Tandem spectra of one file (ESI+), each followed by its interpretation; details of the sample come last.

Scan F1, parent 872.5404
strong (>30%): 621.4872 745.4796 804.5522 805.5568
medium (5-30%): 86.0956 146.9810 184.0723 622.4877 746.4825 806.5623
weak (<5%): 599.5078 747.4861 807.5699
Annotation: Ion formula probably C47H80NNaO10P+. Another ion of the same compound would help confirm this. Observed at 546 s.
Fragment ions: 86.0956 = C5H12N+; 146.9810 = C2H5NaO4P+; 621.4872 = C41H65O4+; 805.5568 = C46H80NO8P+•

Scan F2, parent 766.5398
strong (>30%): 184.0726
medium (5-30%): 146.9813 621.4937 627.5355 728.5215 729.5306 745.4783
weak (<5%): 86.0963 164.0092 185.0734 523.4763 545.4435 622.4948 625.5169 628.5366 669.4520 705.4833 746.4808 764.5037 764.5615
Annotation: Likely formula C43H76NO8P ([M+H]+, ion C43H77NO8P+). Class: Glycerophospholipids. Observed at 547 s.
Fragment ions: 86.0963 = C5H12N+; 622.4948 = C37H69NO4P+ (loss of C6H8O4); 625.5169 = C41H69O4+ (loss of C2H8NO4P); 627.5355 = C41H71O4+ (loss of C2H6NO4P); 728.5215 = C40H75NO8P+ (loss of C3H2)

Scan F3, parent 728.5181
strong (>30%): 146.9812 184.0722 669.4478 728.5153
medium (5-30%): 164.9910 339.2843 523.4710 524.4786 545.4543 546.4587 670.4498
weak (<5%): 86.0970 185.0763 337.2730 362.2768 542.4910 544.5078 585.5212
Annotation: Ion formula probably C38H76NNaO8P+. Class: Glycerophospholipids. Observed at 550 s.
Fragment ions: 86.0970 = C5H12N+; 146.9812 = C2H5NaO4P+; 164.9910 = C2H7NaO5P+; 523.4710 = C33H63O4+; 669.4478 = C35H67NaO8P+ (loss of C3H9N); 728.5153 = C38H76NNaO8P+ (precursor)

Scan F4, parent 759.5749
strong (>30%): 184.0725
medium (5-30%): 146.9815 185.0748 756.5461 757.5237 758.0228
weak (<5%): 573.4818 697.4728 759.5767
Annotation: Probably PC 34:2, C42H80NO8P, as [M+H]+. The selected precursor is its M+1 isotope peak. Observed at 564 s.

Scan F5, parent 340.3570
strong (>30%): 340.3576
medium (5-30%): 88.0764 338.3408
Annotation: Likely formula C22H45NO ([M+H]+, ion C22H46NO+). This scan alone may not settle the call. Observed at 566 s.
Fragment ions: 88.0764 = C4H10NO+; 340.3576 = C22H46NO+ (precursor)
Chance of each structure for C22H45NO [M+H]+: 0.32 N-octadecylbutanamide, CCCCCCCCCCCCCCCCCCNC(=O)CCC; 0.04 4-octadecylmorpholine, CCCCCCCCCCCCCCCCCCN1CCOCC1; 0.03 Docosanamide, CCCCCCCCCCCCCCCCCCCCCC(N)=O; 0.03 2-methyl-N-octadecylpropanamide, CCCCCCCCCCCCCCCCCCNC(=O)C(C)C; 0.58 not listed

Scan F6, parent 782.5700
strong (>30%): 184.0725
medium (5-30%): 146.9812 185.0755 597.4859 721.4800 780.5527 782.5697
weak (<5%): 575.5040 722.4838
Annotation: Ion formula probably C44H81NO8P+. Class: Glycerophospholipids. Observed at 569 s.

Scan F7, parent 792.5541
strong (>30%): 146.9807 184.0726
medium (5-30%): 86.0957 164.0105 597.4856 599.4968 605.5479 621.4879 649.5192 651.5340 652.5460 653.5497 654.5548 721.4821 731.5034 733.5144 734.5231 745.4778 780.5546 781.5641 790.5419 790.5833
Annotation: Ion formula probably C45H79NO8P+. Class: Glycerophospholipids. Observed at 572 s.
Fragment ions: 86.0957 = C5H12N+; 164.0105 = C4H7NO4P+; 605.5479 = C39H73O4+ (loss of C6H6NO4P); 621.4879 = C41H65O4+ (loss of C4H14NO4P); 649.5192 = C43H69O4+ (loss of C2H10NO4P); 651.5340 = C43H71O4+ (loss of C2H8NO4P); 653.5497 = C43H73O4+ (loss of C2H6NO4P); 733.5144 = C43H74O7P+ (loss of C2H5NO)

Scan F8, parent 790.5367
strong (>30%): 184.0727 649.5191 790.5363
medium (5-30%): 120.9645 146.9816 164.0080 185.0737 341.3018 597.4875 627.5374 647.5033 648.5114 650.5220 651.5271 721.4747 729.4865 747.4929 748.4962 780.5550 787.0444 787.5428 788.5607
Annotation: Ion formula probably C45H77NO8P+. Class: Glycerophospholipids. This scan alone may not settle the call. Observed at 581 s.
Fragment ions: 597.4875 = C39H65O4+ (loss of C6H12NO4P); 627.5374 = C44H69NO+•; 647.5033 = C43H67O4+ (loss of C2H10NO4P); 648.5114 = C39H71NO4P+ (loss of C6H6O4); 649.5191 = C43H69O4+ (loss of C2H8NO4P); 729.4865 = C43H70O7P+ (loss of C2H7NO); 747.4929 = C43H72O8P+ (loss of C2H5N); 790.5363 = C45H77NO8P+ (precursor)

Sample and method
Species: Mus musculus
Acquired on: impact
Preparation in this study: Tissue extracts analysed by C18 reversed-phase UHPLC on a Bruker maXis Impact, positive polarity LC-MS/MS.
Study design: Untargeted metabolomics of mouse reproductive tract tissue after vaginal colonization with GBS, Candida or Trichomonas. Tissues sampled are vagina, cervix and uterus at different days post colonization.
Material: vagina
Method: C18 RP-UHPLC positive maXis Impact
Treatment: Trichomonas colonization
